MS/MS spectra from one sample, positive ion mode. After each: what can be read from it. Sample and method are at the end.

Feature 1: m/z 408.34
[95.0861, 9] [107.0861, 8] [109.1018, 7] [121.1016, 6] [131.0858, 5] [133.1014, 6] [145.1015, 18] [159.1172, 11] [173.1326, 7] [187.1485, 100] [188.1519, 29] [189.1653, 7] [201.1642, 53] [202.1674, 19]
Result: By mass alone: 173.1326 C13H17+, 131.0858 C10H11+, 109.1018 C8H13+, 107.0861 C8H11+, 95.0861 C7H11+. No confident formula. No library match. tR 338 s.

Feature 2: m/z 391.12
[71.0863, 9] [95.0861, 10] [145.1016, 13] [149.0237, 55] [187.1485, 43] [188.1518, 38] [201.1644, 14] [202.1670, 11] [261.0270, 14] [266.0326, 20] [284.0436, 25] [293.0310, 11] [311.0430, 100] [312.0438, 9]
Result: By mass alone: 95.0861 C7H11+, 71.0863 C5H11+. No confident formula. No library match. tR 338 s.

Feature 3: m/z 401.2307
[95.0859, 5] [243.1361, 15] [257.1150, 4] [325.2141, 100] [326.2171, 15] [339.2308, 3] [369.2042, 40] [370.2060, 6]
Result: No confident formula. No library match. tR 339 s.

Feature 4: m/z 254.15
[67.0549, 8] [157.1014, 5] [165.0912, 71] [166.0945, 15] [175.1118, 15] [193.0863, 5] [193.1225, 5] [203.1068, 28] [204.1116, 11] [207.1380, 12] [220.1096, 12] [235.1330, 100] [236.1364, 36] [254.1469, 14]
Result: By mass alone: 157.1014 C12H13+, 67.0549 C5H7+. No confident formula. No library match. tR 343 s.

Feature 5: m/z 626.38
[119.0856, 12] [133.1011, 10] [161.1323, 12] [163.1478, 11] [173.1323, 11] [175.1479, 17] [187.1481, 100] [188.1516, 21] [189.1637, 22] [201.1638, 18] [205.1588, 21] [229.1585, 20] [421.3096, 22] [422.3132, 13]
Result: Ion formula probably C37H53O8+. The selected precursor is its M+1 isotope peak. tR 349 s.

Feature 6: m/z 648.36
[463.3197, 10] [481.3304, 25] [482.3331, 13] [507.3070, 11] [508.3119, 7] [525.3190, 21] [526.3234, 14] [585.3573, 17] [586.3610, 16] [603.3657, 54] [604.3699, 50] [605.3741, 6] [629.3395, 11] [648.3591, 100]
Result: Likely formula C37H52O8 ([M+Na]+, ion C37H52NaO8+). The selected precursor is its M+1 isotope peak. tR 350 s.

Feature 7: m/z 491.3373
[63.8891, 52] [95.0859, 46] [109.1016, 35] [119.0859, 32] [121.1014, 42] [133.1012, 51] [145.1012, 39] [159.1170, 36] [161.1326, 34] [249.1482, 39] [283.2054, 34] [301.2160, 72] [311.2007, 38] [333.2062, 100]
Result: By mass alone: 161.1326 C12H17+, 119.0859 C9H11+, 109.1016 C8H13+, 95.0859 C7H11+. No confident formula. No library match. tR 353 s.

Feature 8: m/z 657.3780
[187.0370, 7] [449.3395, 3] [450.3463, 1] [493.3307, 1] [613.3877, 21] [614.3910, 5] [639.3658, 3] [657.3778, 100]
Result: No confident formula. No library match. tR 361 s.

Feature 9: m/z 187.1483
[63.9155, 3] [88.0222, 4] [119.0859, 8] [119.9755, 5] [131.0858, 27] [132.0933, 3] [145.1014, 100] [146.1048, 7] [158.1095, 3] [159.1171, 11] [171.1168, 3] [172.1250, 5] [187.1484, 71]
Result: By mass alone: 131.0858 C10H11+, 119.0859 C9H11+. No confident formula. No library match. tR 377 s.

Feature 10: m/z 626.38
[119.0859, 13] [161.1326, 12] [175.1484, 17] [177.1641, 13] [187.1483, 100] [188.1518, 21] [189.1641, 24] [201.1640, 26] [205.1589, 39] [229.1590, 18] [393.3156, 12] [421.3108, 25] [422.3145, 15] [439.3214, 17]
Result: Likely formula C37H52O8 ([M+H]+, ion C37H53O8+). The selected precursor is its M+1 isotope peak. tR 381 s.

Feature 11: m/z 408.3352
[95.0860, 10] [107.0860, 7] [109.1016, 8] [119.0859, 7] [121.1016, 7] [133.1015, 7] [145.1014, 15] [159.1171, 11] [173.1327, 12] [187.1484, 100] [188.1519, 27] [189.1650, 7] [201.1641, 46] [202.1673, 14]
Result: By mass alone: 173.1327 C13H17+, 119.0859 C9H11+, 109.1016 C8H13+, 107.0860 C8H11+, 95.0860 C7H11+. No confident formula. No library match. tR 385 s.

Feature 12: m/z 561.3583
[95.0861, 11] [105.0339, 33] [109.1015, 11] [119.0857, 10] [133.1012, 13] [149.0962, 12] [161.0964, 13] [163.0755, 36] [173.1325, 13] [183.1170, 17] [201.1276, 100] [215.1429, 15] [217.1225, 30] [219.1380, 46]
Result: By mass alone: 173.1325 C13H17+, 119.0857 C9H11+, 109.1015 C8H13+, 95.0861 C7H11+. No confident formula. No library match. tR 391 s.

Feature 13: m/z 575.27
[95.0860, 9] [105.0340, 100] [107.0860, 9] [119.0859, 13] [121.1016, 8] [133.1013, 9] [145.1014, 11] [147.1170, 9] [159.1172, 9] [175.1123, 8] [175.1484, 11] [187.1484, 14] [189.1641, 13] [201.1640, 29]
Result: By mass alone: 119.0859 C9H11+, 107.0860 C8H11+, 95.0860 C7H11+. No confident formula. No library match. tR 392 s.

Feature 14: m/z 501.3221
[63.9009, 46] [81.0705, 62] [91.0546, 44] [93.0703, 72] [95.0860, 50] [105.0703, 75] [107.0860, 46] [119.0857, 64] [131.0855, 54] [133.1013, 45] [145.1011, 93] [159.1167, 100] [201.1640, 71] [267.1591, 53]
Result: By mass alone: 131.0855 C10H11+, 119.0857 C9H11+, 107.0860 C8H11+, 105.0703 C8H9+, 95.0860 C7H11+, 93.0703 C7H9+, 91.0546 C7H7+, 81.0705 C6H9+. Possible markers: 91.0546 (benzyl or tropylium). No confident formula. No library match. tR 401 s.

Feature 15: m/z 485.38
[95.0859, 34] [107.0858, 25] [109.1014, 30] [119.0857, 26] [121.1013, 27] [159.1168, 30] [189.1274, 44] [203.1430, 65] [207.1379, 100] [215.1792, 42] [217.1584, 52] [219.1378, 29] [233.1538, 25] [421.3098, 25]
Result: By mass alone: 119.0857 C9H11+, 109.1014 C8H13+, 107.0858 C8H11+, 95.0859 C7H11+. No confident formula. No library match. tR 407 s.

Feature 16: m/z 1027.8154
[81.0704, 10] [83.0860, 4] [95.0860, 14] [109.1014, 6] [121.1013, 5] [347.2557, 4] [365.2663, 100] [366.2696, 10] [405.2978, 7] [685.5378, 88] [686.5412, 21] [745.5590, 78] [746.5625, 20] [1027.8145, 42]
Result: By mass alone: 109.1014 C8H13+, 95.0860 C7H11+, 81.0704 C6H9+. No confident formula. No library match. tR 412 s.

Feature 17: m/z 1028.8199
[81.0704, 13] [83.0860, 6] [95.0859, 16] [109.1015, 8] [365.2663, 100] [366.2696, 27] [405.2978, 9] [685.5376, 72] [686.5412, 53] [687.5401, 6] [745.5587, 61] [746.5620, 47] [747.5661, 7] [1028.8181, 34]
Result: By mass alone: 109.1015 C8H13+, 95.0859 C7H11+, 83.0860 C6H11+, 81.0704 C6H9+. No confident formula. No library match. tR 412 s.

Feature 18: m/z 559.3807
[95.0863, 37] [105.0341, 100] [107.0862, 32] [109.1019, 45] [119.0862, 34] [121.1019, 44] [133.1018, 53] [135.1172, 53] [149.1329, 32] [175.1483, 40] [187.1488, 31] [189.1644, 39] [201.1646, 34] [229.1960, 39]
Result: By mass alone: 149.1329 C11H17+, 119.0862 C9H11+, 109.1019 C8H13+, 107.0862 C8H11+, 95.0863 C7H11+. No confident formula. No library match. tR 423 s.

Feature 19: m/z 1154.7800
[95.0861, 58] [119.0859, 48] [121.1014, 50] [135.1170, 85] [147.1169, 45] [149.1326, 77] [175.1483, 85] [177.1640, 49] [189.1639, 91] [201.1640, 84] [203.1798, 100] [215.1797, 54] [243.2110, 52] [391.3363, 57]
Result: By mass alone: 149.1326 C11H17+, 119.0859 C9H11+, 95.0861 C7H11+. No confident formula. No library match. tR 424 s.

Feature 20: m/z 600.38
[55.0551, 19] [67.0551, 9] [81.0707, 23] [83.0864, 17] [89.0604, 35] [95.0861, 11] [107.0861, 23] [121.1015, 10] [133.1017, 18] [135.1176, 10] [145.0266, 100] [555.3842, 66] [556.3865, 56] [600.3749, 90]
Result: By mass alone: 107.0861 C8H11+, 95.0861 C7H11+, 89.0604 C4H9O2+, 83.0864 C6H11+, 81.0707 C6H9+, 67.0551 C5H7+, 55.0551 C4H7+. Possible markers: 89.0604 (polyethylene glycol unit). No confident formula. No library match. tR 424 s.

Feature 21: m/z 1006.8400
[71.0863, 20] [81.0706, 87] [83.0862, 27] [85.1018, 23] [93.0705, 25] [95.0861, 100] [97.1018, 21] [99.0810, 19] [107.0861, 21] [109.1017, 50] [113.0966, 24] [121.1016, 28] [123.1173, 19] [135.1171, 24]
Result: By mass alone: 113.0966 C7H13O+, 109.1017 C8H13+, 107.0861 C8H11+, 99.0810 C6H11O+, 97.1018 C7H13+, 95.0861 C7H11+, 93.0705 C7H9+, 85.1018 C6H13+, 83.0862 C6H11+, 81.0706 C6H9+, 71.0863 C5H11+. No confident formula. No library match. tR 428 s.

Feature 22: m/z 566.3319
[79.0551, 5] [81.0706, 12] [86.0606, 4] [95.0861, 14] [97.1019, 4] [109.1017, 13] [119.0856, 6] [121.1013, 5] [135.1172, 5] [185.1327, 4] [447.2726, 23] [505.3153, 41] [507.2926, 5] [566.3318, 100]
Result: By mass alone: 119.0856 C9H11+, 109.1017 C8H13+, 97.1019 C7H13+, 95.0861 C7H11+, 86.0606 C4H8NO+, 81.0706 C6H9+, 79.0551 C6H7+. No confident formula. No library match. tR 430 s.

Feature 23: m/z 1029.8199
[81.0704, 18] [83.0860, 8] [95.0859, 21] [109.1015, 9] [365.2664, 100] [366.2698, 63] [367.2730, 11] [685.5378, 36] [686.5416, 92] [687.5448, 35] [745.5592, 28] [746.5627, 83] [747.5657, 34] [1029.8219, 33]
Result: By mass alone: 109.1015 C8H13+, 95.0859 C7H11+, 83.0860 C6H11+, 81.0704 C6H9+. No confident formula. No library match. tR 433 s.

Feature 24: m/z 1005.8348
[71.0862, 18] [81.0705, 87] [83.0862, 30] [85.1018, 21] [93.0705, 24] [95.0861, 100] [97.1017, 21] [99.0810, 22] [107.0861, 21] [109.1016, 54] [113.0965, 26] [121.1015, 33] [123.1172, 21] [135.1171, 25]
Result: By mass alone: 113.0965 C7H13O+, 109.1016 C8H13+, 107.0861 C8H11+, 99.0810 C6H11O+, 97.1017 C7H13+, 95.0861 C7H11+, 93.0705 C7H9+, 85.1018 C6H13+, 83.0862 C6H11+, 81.0705 C6H9+, 71.0862 C5H11+. No confident formula. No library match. tR 438 s.

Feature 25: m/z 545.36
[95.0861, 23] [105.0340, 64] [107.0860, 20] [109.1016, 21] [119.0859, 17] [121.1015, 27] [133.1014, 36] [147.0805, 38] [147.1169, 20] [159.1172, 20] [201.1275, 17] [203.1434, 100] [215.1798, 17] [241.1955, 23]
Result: By mass alone: 119.0859 C9H11+, 109.1016 C8H13+, 107.0860 C8H11+, 95.0861 C7H11+. No confident formula. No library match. tR 451 s.

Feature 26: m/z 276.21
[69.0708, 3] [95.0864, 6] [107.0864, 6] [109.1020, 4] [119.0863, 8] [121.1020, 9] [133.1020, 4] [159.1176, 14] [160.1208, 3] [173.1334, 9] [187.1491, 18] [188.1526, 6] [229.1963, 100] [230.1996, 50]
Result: No confident formula. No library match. tR 451 s.

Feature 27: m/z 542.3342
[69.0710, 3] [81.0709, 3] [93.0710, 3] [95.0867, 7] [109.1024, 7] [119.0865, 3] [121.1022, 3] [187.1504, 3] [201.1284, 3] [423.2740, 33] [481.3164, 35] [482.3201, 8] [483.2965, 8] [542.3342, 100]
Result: By mass alone: 119.0865 C9H11+, 93.0710 C7H9+, 81.0709 C6H9+. No confident formula. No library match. tR 452 s.

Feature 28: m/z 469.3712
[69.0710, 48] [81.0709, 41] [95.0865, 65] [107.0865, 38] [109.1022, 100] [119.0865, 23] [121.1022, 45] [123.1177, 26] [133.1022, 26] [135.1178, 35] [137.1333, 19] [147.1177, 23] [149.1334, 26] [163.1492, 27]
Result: By mass alone: 163.1492 C12H19+, 149.1334 C11H17+, 137.1333 C10H17+, 119.0865 C9H11+, 109.1022 C8H13+, 107.0865 C8H11+, 95.0865 C7H11+, 81.0709 C6H9+. No confident formula. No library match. tR 452 s.

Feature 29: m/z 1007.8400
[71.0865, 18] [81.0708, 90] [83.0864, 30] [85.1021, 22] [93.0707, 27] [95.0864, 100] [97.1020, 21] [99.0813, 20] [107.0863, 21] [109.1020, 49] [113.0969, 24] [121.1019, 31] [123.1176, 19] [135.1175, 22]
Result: By mass alone: 113.0969 C7H13O+, 109.1020 C8H13+, 107.0863 C8H11+, 99.0813 C6H11O+, 97.1020 C7H13+, 95.0864 C7H11+, 93.0707 C7H9+, 85.1021 C6H13+, 83.0864 C6H11+, 81.0708 C6H9+, 71.0865 C5H11+. No confident formula. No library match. tR 452 s.

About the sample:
Species: Euphorbiaceae
MS platform: Q-Exactive Plus
Preparation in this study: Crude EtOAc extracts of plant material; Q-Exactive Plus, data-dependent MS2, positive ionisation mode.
This injection: extract: ethyl acetate; material: plant crude extract; setting: New Caledonia; method: Q-Exactive Plus, ddMS2, positive mode
Dataset: New Caledonian Euphorbiaceae part1
Tags: euphorbiaceae, new-caledonia
